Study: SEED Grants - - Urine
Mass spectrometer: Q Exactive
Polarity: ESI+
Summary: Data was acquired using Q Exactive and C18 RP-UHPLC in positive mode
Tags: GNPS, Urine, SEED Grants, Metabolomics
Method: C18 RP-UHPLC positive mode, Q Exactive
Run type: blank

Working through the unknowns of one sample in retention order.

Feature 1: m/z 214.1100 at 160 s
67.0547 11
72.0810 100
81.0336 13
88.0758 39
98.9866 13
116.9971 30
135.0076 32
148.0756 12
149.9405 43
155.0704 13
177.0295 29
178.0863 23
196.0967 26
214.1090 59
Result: Fragments with one fitting formula: 72.0810 C4H10N+, 67.0547 C5H7+.

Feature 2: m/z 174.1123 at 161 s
82.0652 15 C5H8N+ (loss of C3H8O3)
86.0601 9 C4H8NO+ (loss of C4H8O2)
86.0964 21 C5H12N+ (loss of C3H4O3)
89.9636 16
100.0754 20 C5H10NO+ (loss of C3H6O2)
113.9635 21
128.0705 22 C6H10NO2+ (loss of C2H6O)
128.1068 27 C7H14NO+ (loss of CH2O2)
131.9739 11
132.9693 16
146.0600 29
151.9372 13
156.1017 28 C8H14NO2+ (loss of H2O)
174.1127 100 C8H16NO3+ (precursor)
Result: Likely formula C8H15NO3 ([M+H]+, ion C8H16NO3+).
Chance of each structure for C8H15NO3 [M+H]+: N-acetyl-l-leucine, CC(=O)NC(CC(C)C)C(=O)O: 16%; N-Acetyl-allo-isoleucine, CCC(C)C(NC(C)=O)C(=O)O: 4%; N-acetyl-d-norleucine, CCCCC(NC(C)=O)C(=O)O: 4%; none of these: 76%

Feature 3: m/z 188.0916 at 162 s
81.0335 59 C5H5O+
84.0444 24 C4H6NO+
95.0490 32 C6H7O+ (loss of C2H7NO3)
98.0602 27 C5H8NO+ (loss of C3H6O3)
114.0547 67 C5H8NO2+ (loss of C3H6O2)
123.0805 28
128.0705 58 C6H10NO2+ (loss of C2H4O2)
142.0861 55 C7H12NO2+ (loss of CH2O2)
142.1227 25
146.0810 59 C6H12NO3+ (loss of C2H2O)
147.0248 42
170.0812 32 C8H12NO3+ (loss of H2O)
170.1175 26
188.0916 100 C8H14NO4+ (precursor)
Result: Likely formula C8H13NO4 ([M+H]+, ion C8H14NO4+).

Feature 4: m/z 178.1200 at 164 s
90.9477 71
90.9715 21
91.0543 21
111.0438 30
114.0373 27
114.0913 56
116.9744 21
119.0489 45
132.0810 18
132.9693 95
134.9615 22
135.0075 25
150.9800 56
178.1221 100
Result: Fragments with one fitting formula: 132.0810 C9H10N+, 114.0913 C6H12NO+.

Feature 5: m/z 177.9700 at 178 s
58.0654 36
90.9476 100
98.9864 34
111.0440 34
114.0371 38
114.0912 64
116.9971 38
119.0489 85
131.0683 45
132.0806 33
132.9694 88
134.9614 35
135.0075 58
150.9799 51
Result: Reads as inorganic or metal-containing ion.

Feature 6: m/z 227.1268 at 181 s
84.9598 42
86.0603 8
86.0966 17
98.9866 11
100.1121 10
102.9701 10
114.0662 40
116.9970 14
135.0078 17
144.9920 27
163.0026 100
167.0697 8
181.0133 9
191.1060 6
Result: Fragments with one fitting formula: 114.0662 C4H8N3O+, 86.0966 C5H12N+. Often a marker: 86.0966 (leucine or isoleucine immonium); isomers are possible.

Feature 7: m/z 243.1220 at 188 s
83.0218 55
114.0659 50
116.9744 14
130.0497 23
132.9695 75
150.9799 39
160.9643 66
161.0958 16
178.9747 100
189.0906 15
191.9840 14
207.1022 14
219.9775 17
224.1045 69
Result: Composition C12H19O5+; not identified further. A better scan would help confirm this. Some main peaks are unassigned, so the spectrum may be mixed.

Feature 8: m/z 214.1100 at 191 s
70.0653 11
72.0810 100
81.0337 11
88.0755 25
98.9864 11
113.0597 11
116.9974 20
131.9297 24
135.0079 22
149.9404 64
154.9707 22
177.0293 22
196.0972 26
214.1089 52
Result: Fragments with one fitting formula: 72.0810 C4H10N+, 70.0653 C4H8N+.

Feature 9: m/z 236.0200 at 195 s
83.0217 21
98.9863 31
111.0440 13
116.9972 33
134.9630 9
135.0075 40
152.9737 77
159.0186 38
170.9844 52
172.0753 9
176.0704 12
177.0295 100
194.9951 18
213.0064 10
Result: Not annotated.

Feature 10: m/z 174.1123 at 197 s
82.0652 15 C5H8N+ (loss of C3H8O3)
86.0965 28 C5H12N+ (loss of C3H4O3)
100.0757 22 C5H10NO+ (loss of C3H6O2)
113.9636 15
114.0550 11 C5H8NO2+ (loss of C3H8O)
114.0912 11 C6H12NO+ (loss of C2H4O2)
128.0705 24 C6H10NO2+ (loss of C2H6O)
128.1071 23 C7H14NO+ (loss of CH2O2)
131.9741 12
132.9691 12
146.0599 36
151.9372 16
156.1019 33 C8H14NO2+ (loss of H2O)
174.1127 100 C8H16NO3+ (precursor)
Result: Likely formula C8H15NO3 ([M+H]+, ion C8H16NO3+).
Chance of each structure for C8H15NO3 [M+H]+: N-acetyl-l-leucine, CC(=O)NC(CC(C)C)C(=O)O: 16%; N-Acetyl-allo-isoleucine, CCC(C)C(NC(C)=O)C(=O)O: 4%; N-acetyl-d-norleucine, CCCCC(NC(C)=O)C(=O)O: 4%; none of these: 76%

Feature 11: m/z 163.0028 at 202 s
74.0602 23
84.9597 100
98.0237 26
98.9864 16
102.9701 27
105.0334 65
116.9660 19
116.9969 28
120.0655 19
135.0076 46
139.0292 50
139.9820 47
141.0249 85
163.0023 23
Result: Reads as inorganic or metal-containing ion. A better scan would help confirm this.

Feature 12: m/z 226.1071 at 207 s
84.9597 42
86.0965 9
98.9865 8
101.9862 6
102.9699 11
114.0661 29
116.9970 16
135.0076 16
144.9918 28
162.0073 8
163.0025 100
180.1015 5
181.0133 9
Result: Ion formula probably C11H16NO4+. Some main peaks are unassigned, so the spectrum may be mixed.

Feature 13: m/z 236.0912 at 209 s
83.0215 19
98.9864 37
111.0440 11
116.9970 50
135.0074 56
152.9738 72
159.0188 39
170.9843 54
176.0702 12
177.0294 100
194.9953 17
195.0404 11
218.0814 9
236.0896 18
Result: Reads as calcium adduct ion (CaC6H18N3O4+).

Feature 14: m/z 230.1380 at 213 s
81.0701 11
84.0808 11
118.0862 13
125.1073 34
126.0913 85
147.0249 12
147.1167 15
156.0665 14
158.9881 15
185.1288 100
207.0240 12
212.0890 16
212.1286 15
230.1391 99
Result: Precursor loses H2O to 212.1286, C6H10O4 to 84.0808. Fragments with one fitting formula: 126.0913 C7H12NO+, 125.1073 C7H13N2+, 118.0862 C5H12NO2+, 84.0808 C5H10N+, 81.0701 C6H9+.

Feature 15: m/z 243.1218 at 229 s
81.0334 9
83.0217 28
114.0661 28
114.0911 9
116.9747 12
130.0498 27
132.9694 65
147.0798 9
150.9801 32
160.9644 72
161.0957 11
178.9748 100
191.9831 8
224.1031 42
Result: Fragments with one fitting formula: 114.0661 C4H8N3O+, 81.0334 C5H5O+.
